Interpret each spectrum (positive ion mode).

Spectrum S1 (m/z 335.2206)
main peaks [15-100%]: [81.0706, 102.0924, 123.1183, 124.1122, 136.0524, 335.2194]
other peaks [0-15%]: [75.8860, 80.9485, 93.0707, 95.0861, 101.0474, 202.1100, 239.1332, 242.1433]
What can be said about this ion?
Fragments with one fitting formula: 124.1122 C8H14N+, 95.0861 C7H11+, 81.0706 C6H9+. Retention time: 281 s.

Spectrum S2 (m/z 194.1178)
main peaks [15-100%]: [135.0441 [C8H7O2+ (C3H9N lost)], 194.1176 [precursor]]
other peaks [0-15%]: [107.0492 [C7H7O+ (C4H9NO lost)], 113.9638, 131.9743, 136.0476, 150.0551 [C8H8NO2+ (C3H8 lost)], 178.0500]
Annotation?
Ion C11H16NO2+, likely [M+H]+ of C11H15NO2; structure open. Retention time: 282 s.

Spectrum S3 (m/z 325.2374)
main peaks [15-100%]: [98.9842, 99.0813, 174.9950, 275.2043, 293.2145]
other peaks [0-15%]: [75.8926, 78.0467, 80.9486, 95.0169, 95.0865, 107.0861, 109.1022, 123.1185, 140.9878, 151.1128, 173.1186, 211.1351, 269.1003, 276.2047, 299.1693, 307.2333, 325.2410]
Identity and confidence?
The ion is C19H33O4+. This scan alone may not settle the call. Much of the strong signal is not assigned to this ion. Retention time: 282 s.

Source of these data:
Source: Zea mays with Bacillus subtilis
Mass spectrometer: Q-Exactive
Preparation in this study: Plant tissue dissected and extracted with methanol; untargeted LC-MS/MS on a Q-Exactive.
Extract: methanol
Material: corn plant tissue
Treatment: Bacillus subtilis inoculation
Data set: Corn-Bacillus Interaction V
